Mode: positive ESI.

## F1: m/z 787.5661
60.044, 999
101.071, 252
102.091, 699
Low-mass fragments fit 101.071 C4H9N2O+, 60.044 C2H6NO+. tR 575 s.

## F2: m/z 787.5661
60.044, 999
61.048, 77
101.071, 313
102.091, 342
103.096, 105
Low-mass fragments fit 101.071 C4H9N2O+, 60.044 C2H6NO+. tR 575 s.

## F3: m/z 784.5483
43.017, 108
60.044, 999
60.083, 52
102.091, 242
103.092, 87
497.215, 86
Ion formula probably C43H79NO9P+. tR 576 s.
Annotated peaks: m/z 43.017 C2H3O+; m/z 60.044 C2H6NO+; m/z 102.091 C5H12NO+

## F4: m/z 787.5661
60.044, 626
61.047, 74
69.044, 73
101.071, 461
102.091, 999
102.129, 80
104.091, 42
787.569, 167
Low-mass fragments fit 101.071 C4H9N2O+, 69.044 C3H5N2+, 60.044 C2H6NO+. tR 577 s.

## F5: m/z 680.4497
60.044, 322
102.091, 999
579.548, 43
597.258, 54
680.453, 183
Ion formula probably C34H67NO10P+. A better scan would help confirm this. Confidence 0.67. tR 577 s.

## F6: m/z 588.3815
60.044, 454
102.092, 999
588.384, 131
Low-mass fragments fit 102.092 C5H12NO+, 60.044 C2H6NO+. tR 577 s.

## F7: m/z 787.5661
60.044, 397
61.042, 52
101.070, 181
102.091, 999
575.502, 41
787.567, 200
Low-mass fragments fit 101.070 C4H9N2O+, 60.044 C2H6NO+. tR 579 s.

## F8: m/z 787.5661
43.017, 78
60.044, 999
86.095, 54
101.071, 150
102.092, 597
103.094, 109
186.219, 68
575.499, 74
Low-mass fragments fit 102.092 C5H12NO+, 101.071 C4H9N2O+, 60.044 C2H6NO+, 43.017 C2H3O+. tR 579 s.

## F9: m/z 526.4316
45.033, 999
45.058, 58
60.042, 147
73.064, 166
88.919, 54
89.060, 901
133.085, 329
Ion formula probably C27H60NO8+. Likely class: Organooxygen compounds. Confidence 0.72. tR 579 s.
Annotated peaks: m/z 45.033 C2H5O+; m/z 73.064 C4H9O+
Structure candidates for C27H56O8 [M+NH4]+, most likely first: 21% CCCCCCCCCCCCCOCCOCCOCCOCCOCCOCCOCCO; 79% none of these

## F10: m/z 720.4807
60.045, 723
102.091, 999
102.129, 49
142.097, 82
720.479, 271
Low-mass fragments fit 60.045 C2H6NO+. Tentative formulas, best first: C37H71NO10P+, score 0.37; C44H66NO7+, score 0.12; C39H66N3O9+, score 0.08. tR 579 s.

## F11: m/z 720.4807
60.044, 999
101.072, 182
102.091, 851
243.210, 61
Low-mass fragments fit 101.072 C4H9N2O+, 60.044 C2H6NO+. tR 580 s.

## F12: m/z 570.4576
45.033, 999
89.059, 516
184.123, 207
Ion formula probably C29H64NO9+. Likely class: Organooxygen compounds. Confidence 0.66. tR 580 s.
Annotated peaks: m/z 45.033 C2H5O+; m/z 89.059 C4H9O2+
Structure candidates for C29H60O9 [M+NH4]+, most likely first: 18% CCCCCCCCCCCCCOCCOCCOCCOCCOCCOCCOCCOCCO; 3% CC(C)CCCCCCCCCCOCCOCCOCCOCCOCCOCCOCCOCCO; 79% none of these

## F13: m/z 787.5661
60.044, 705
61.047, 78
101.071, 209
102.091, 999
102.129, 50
Low-mass fragments fit 101.071 C4H9N2O+, 60.044 C2H6NO+. tR 581 s.

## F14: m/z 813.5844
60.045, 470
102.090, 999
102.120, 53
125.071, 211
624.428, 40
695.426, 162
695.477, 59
Low-mass fragments fit 125.071 C6H9N2O+, 60.045 C2H6NO+. tR 586 s.

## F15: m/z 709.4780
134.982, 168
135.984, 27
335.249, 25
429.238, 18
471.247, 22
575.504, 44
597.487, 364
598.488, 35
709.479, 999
Composition C38H71NaO8P+; not identified further. tR 588 s.

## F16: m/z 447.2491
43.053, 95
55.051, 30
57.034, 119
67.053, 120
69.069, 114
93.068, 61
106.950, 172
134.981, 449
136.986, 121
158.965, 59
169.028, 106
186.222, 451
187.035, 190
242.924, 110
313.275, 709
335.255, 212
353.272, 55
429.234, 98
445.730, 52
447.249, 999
Low-mass fragments fit 69.069 C5H9+, 57.034 C3H5O+, 43.053 C3H7+. tR 588 s.

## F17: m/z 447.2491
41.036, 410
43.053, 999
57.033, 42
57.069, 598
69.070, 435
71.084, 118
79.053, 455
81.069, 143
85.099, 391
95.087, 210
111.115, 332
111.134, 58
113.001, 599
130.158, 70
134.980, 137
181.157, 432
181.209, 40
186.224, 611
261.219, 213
Low-mass fragments fit 130.158 C8H20N+, 81.069 C6H9+, 71.084 C5H11+, 69.070 C5H9+, 57.069 C4H9+, 43.053 C3H7+. tR 588 s.

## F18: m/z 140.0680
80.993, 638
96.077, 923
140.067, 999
Ion formula probably C5H11NNaO2+. Confidence 0.84. tR 589 s.
Annotated peaks: m/z 96.077 C4H11NNa+ (loss of CO2); m/z 140.067 precursor

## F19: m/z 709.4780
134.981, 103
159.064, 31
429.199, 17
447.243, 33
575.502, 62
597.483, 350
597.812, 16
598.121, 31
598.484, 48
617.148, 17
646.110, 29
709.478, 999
Likely CCCCCC=CCC=CCCCCCCCC(=O)OC(COC(=O)CCCCCCCCCCCCCCC)COP(=O)(O)OC or a close isomer (C38H71O8P, [M+Na]+). Likely class: Glycerophospholipids. Confidence 0.89. tR 591 s.
Annotated peaks: m/z 134.981 CH5NaO4P+; m/z 159.064 C7H11O4+; m/z 709.478 precursor
Structure candidates for C38H71O8P [M+Na]+, most likely first: 19% CCCCCC=CCC=CCCCCCCCC(=O)OC(COC(=O)CCCCCCCCCCCCCCC)COP(=O)(O)OC; 12% CCCC=CCC=CCCCCCCCC(=O)OC(COC(=O)CCCCCCCCCCCCCCCCC)COP(=O)(O)OC; 7% CCCCCCC=CCC=CCCCCCCCC(=O)OC(COC(=O)CCCCCCCCCCCCCC)COP(=O)(O)OC; 6% CCCCCC=CCC=CCCCCCCCCCC(=O)OC(COC(=O)CCCCCCCCCCCCC)COP(=O)(O)OC; 5% CCCCCCC=CCC=CCCCCCCCCCC(=O)OC(COC(=O)CCCCCCCCCCCC)COP(=O)(O)OC; 51% none of these

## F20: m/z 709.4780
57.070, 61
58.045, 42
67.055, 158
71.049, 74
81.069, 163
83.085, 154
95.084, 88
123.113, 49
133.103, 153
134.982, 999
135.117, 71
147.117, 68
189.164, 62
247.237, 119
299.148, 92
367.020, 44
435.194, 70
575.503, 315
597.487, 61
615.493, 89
Ion formula probably C38H71NaO8P+. Confidence 0.56. tR 591 s.
Annotated peaks: m/z 57.070 C4H9+; m/z 67.055 C5H7+; m/z 71.049 C4H7O+; m/z 81.069 C6H9+; m/z 83.085 C6H11+; m/z 95.084 C7H11+; m/z 134.982 CH5NaO4P+; m/z 135.117 C10H15+; m/z 147.117 C11H15+; m/z 189.164 C14H21+; m/z 615.493 C37H68NaO5+ (loss of CH3O3P)
Structure candidates for C38H71O8P [M+Na]+, most likely first: 9% CCCCCC=CCC=CCCCCCCCC(=O)OC(COC(=O)CCCCCCCCCCCCCCC)COP(=O)(O)OC; 6% CCCCCC=CCC=CCCCCCCCCCC(=O)OC(COC(=O)CCCCCCCCCCCCC)COP(=O)(O)OC; 5% CCCCCCC=CCC=CCCCCCCCC(=O)OC(COC(=O)CCCCCCCCCCCCCC)COP(=O)(O)OC; 5% CCCC=CCC=CCCCCCCCC(=O)OC(COC(=O)CCCCCCCCCCCCCCCCC)COP(=O)(O)OC; 5% CCCCC=CCCCCCCCCCC(=O)OC(COC(=O)CCCCCCCCCC=CCCCCCC)COP(=O)(O)OC; 70% none of these

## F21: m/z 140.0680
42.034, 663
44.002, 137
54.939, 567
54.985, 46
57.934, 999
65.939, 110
Ion formula probably C5H11NNaO2+. A better scan would help confirm this. Some main peaks are unassigned, so the spectrum may be mixed. tR 591 s.

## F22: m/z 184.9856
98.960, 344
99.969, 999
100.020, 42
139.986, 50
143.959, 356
Reads as inorganic or metal-containing ion. Confidence 0.80. tR 592 s.

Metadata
Species: Thapsia garganica
Preparation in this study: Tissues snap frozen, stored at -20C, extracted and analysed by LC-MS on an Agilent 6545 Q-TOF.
Dataset: Thapsia Chemical Defense
